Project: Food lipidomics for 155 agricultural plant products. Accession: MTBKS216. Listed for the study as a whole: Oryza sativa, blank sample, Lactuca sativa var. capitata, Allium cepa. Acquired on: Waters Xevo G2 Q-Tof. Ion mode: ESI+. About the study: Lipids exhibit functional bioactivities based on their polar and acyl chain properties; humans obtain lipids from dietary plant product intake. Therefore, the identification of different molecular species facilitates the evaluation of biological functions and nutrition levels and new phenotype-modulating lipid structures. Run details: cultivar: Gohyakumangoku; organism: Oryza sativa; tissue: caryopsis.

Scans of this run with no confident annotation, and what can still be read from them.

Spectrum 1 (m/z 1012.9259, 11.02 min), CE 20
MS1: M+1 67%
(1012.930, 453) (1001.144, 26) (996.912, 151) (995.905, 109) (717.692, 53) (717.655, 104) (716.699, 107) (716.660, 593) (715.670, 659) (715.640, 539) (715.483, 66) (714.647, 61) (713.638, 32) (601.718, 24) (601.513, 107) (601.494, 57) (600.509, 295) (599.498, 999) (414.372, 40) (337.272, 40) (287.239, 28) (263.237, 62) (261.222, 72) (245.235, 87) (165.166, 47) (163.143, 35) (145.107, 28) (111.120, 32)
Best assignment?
The ion is C65H122NO6+. Likely class: Glycerolipids. This scan alone may not settle the call. Estimated probability 0.97.
Assigned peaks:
  1012.930: C65H122NO6+ precursor
  995.905: C65H119O6+ loss of NH3
  716.660: C46H86NO4+
  414.372: C28H48NO+
  263.237: C18H31O+
  261.222: C18H29O+

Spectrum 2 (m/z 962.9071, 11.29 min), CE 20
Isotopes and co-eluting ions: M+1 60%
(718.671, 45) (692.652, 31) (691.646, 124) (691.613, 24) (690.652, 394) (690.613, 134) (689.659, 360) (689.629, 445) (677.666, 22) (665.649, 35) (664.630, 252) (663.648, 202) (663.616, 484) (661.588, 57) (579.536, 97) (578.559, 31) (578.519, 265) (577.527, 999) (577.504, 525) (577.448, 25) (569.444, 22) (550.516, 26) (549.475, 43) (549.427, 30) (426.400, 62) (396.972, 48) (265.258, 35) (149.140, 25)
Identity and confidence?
The ion is C61H120NO6+. Likely class: Glycerolipids. Estimated probability 0.95.
Assigned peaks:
  718.671: C46H88NO4+
  579.536: C37H71O4+
  578.519: C36H68NO4+

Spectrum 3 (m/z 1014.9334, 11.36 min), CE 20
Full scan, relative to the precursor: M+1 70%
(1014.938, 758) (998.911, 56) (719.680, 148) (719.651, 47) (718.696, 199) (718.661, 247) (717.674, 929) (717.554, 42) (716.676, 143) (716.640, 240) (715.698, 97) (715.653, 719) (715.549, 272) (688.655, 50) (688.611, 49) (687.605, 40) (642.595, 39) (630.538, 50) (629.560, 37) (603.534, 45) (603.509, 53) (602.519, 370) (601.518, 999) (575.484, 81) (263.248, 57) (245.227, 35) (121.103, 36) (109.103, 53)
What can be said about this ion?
The ion is C65H124NO6+. This scan alone may not settle the call. Estimated probability 0.96.
Assigned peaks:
  1014.938: C65H124NO6+ precursor
  998.911: C64H120NO6+ loss of CH4
  719.651: C46H87O5+
  717.674: C47H89O4+
  716.676: C43H90NO6+
  715.698: C48H91O3+
  688.655: C45H86NO3+
  603.534: C39H71O4+
  601.518: C39H69O4+

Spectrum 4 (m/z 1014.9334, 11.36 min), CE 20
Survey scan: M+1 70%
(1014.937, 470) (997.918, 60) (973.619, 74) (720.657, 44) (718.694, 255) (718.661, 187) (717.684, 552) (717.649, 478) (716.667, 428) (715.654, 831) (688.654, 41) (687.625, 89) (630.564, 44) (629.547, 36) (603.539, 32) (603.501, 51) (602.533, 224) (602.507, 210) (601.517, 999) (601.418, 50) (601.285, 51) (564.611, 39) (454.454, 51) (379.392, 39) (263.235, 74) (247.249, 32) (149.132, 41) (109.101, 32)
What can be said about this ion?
The ion is C65H124NO6+. Likely class: Glycerolipids. This scan alone may not settle the call. Estimated probability 0.94.
Assigned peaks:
  1014.937: C65H124NO6+ precursor
  997.918: C65H121O6+ loss of NH3
  715.654: C47H87O4+
  688.654: C45H86NO3+
  687.625: C45H83O4+
  630.564: C37H76NO6+
  603.501: C38H67O5+
  602.533: C35H72NO6+
  601.517: C39H69O4+
  149.132: C11H17+

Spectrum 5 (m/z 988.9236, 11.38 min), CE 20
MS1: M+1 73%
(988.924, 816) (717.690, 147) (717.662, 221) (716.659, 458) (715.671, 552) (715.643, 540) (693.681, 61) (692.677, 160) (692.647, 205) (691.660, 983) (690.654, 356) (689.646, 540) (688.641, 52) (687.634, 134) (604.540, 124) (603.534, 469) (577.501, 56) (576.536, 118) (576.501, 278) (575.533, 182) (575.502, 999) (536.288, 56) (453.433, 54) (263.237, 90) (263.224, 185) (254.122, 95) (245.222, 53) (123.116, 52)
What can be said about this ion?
The ion is C63H122NO6+. This scan alone may not settle the call. Estimated probability 0.95.
Assigned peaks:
  988.924: C63H122NO6+ precursor
  716.659: C46H86NO4+
  691.660: C45H87O4+
  689.646: C45H85O4+
  603.534: C39H71O4+
  576.536: C37H70NO3+
  576.501: C36H66NO4+
  575.502: C37H67O4+
  263.237: C18H31O+
  123.116: C9H15+

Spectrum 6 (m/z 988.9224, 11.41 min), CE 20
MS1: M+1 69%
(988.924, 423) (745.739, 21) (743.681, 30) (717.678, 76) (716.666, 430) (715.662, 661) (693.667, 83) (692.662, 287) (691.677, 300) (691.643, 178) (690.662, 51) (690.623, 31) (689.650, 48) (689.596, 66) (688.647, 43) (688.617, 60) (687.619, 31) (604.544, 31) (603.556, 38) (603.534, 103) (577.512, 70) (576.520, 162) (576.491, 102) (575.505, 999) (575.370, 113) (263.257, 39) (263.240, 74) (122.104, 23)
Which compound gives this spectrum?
Likely formula C63H118O6 ([M+NH4]+, ion C63H122NO6+). Likely class: Glycerolipids. Estimated probability 0.88.
Assigned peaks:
  988.924: C63H122NO6+ precursor
  717.678: C47H89O4+
  715.662: C47H87O4+
  689.650: C45H85O4+
  688.647: C41H86NO6+
  603.534: C39H71O4+
  576.520: C33H70NO6+
  575.505: C37H67O4+

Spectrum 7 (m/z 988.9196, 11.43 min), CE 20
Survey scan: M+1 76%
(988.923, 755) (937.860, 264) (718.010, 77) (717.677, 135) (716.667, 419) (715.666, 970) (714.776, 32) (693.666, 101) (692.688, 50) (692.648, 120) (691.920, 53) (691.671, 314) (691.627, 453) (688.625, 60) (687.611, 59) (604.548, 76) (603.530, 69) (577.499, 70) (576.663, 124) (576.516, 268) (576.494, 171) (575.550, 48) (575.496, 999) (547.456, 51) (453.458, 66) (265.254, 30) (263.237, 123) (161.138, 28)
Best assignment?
Ion formula probably C63H122NO6+. Likely class: Glycerolipids. Estimated probability 0.76.
Assigned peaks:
  988.923: C63H122NO6+ precursor
  717.677: C47H89O4+
  715.666: C47H87O4+
  692.688: C45H90NO3+
  691.627: C44H83O5+
  688.625: C44H82NO4+
  604.548: C35H74NO6+
  603.530: C39H71O4+
  576.516: C33H70NO6+
  576.494: C36H66NO4+
  263.237: C18H31O+

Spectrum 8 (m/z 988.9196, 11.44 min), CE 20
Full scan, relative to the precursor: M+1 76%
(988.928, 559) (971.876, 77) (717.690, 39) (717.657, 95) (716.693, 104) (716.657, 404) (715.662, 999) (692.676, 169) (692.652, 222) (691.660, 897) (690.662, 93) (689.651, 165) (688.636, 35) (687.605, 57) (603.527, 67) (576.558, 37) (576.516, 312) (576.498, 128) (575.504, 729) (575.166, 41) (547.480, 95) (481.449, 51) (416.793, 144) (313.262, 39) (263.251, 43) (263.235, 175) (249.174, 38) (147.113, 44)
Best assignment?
Ion formula probably C63H122NO6+. Likely class: Glycerolipids. Estimated probability 0.88.
Assigned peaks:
  988.928: C63H122NO6+ precursor
  716.693: C47H90NO3+
  716.657: C46H86NO4+
  715.662: C47H87O4+
  692.652: C44H86NO4+
  691.660: C45H87O4+
  576.516: C33H70NO6+
  576.498: C36H66NO4+
  575.504: C37H67O4+
  263.235: C18H31O+

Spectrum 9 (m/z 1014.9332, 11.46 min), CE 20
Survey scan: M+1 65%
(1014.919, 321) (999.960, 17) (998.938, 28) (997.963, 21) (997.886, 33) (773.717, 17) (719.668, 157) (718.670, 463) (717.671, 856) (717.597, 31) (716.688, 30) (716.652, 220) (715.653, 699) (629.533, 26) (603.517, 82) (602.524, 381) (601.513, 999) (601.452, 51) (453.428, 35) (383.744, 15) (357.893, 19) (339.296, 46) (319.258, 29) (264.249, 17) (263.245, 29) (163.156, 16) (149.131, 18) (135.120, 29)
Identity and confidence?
The ion is C65H124NO6+. Likely class: Glycerolipids. Estimated probability 0.98.
Assigned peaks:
  718.670: C46H88NO4+
  717.671: C47H89O4+
  716.652: C46H86NO4+

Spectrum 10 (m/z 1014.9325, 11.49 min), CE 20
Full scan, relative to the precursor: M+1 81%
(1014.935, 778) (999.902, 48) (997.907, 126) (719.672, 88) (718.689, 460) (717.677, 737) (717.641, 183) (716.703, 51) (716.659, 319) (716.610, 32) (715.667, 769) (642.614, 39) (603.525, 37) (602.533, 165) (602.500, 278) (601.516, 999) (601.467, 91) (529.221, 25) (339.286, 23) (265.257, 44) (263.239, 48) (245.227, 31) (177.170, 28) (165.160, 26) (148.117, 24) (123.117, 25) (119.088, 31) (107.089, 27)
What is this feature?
The ion is C65H124NO6+. Likely class: Glycerolipids. This scan alone may not settle the call. Estimated probability 0.94.
Assigned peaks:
  1014.935: C65H124NO6+ precursor
  717.677: C47H89O4+
  717.641: C46H85O5+
  716.659: C46H86NO4+
  602.533: C35H72NO6+
  601.516: C39H69O4+
  263.239: C18H31O+

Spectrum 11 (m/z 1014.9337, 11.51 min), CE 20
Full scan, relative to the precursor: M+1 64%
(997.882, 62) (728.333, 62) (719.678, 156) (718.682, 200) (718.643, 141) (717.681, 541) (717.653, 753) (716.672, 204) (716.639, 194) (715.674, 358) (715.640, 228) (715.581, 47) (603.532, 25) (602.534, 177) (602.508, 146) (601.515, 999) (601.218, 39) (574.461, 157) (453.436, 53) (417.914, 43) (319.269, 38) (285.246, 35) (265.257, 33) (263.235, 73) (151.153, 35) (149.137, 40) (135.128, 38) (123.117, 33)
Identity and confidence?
The ion is C65H124NO6+. Likely class: Glycerolipids. This scan alone may not settle the call. Estimated probability 0.94.
Assigned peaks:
  717.681: C47H89O4+
  716.672: C43H90NO6+
  602.534: C35H72NO6+
  601.515: C39H69O4+
  263.235: C18H31O+

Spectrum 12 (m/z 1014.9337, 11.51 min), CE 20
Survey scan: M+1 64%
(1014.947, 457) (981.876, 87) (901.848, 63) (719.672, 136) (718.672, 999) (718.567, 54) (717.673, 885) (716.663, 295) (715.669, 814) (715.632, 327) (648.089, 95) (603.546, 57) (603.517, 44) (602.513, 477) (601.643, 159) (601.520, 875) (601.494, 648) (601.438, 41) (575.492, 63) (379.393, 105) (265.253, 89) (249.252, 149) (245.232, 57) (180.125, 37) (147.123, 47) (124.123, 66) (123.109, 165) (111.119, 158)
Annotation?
Ion formula probably C65H124NO6+. Likely class: Glycerolipids. Estimated probability 0.76.
Assigned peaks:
  1014.947: C65H124NO6+ precursor
  718.672: C46H88NO4+
  717.673: C47H89O4+
  602.513: C38H68NO4+
  601.520: C39H69O4+
  379.393: C26H51O+
  265.253: C18H33O+

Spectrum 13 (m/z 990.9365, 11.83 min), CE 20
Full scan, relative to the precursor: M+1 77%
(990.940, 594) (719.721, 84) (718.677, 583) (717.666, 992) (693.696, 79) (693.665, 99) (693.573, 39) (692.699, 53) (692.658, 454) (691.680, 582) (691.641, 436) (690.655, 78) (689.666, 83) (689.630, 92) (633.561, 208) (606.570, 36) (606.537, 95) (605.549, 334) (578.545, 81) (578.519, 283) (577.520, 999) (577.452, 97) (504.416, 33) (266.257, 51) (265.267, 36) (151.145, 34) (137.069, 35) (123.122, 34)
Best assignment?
Ion formula probably C63H124NO6+. Estimated probability 0.87.
Assigned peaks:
  990.940: C63H124NO6+ precursor
  718.677: C46H88NO4+
  692.658: C44H86NO4+
  605.549: C39H73O4+
  578.519: C36H68NO4+
  577.520: C37H69O4+

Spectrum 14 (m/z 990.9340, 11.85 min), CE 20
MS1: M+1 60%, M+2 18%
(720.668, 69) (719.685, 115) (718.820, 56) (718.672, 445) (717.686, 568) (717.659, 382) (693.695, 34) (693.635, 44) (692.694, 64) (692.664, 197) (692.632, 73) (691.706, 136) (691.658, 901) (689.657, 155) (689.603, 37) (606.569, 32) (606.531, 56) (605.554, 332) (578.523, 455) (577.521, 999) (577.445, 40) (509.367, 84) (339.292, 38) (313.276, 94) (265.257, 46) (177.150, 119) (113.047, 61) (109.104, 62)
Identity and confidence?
The ion is C63H124NO6+. Likely class: Glycerolipids. This scan alone may not settle the call. Estimated probability 0.96.
Assigned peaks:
  719.685: C47H91O4+
  718.820: C50H104N+
  718.672: C46H88NO4+
  693.635: C44H85O5+
  692.694: C45H90NO3+
  691.658: C45H87O4+
  605.554: C39H73O4+
  577.521: C37H69O4+

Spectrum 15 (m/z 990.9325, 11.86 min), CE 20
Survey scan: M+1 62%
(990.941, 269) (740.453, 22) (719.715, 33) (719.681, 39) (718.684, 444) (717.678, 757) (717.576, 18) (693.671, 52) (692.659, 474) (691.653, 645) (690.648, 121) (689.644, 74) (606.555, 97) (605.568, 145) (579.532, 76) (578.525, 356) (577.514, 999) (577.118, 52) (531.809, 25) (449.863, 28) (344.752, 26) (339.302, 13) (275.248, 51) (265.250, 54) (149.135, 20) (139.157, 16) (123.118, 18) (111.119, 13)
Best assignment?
The ion is C63H124NO6+. Likely class: Glycerolipids. Estimated probability 0.99.
Assigned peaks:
  990.941: C63H124NO6+ precursor
  717.678: C47H89O4+
  693.671: C45H89O4+
  692.659: C44H86NO4+
  689.644: C45H85O4+
  579.532: C37H71O4+

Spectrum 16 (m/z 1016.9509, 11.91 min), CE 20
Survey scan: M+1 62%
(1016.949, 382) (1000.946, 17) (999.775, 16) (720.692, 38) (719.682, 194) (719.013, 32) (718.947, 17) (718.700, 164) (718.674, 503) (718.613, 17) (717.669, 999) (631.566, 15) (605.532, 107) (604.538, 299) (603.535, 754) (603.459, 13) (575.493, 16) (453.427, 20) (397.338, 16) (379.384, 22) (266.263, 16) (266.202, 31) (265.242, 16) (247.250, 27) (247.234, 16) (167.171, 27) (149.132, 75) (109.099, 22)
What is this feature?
The ion is C65H126NO6+. Likely class: Glycerolipids. Estimated probability 0.99.
Assigned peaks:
  1016.949: C65H126NO6+ precursor
  718.674: C46H88NO4+
  603.535: C39H71O4+
  149.132: C11H17+

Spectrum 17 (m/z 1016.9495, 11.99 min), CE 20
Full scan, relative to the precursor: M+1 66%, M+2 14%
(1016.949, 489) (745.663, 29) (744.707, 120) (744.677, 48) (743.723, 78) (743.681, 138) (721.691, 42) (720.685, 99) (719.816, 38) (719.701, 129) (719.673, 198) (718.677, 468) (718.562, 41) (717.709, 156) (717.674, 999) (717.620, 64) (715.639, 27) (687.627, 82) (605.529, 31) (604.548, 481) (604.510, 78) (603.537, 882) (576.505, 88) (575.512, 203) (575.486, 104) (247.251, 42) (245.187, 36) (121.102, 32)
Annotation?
The ion is C65H126NO6+. Likely class: Glycerolipids. This scan alone may not settle the call. Estimated probability 0.97.
Assigned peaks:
  1016.949: C65H126NO6+ precursor
  744.707: C45H94NO6+
  743.723: C50H95O3+
  720.685: C46H90NO4+
  717.709: C48H93O3+
  717.674: C47H89O4+
  687.627: C45H83O4+
  604.548: C35H74NO6+
  603.537: C39H71O4+

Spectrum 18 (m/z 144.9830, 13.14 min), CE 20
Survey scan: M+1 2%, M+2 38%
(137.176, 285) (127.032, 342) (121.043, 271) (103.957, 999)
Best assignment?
Ion formula probably C5H2N2NaS+. This scan alone may not settle the call. Some main peaks are unassigned, so the spectrum may be mixed.

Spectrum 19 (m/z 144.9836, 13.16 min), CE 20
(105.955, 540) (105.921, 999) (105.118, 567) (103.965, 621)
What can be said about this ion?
Ion formula probably C5H2N2NaS+. This scan alone may not settle the call. Some main peaks are unassigned, so the spectrum may be mixed.
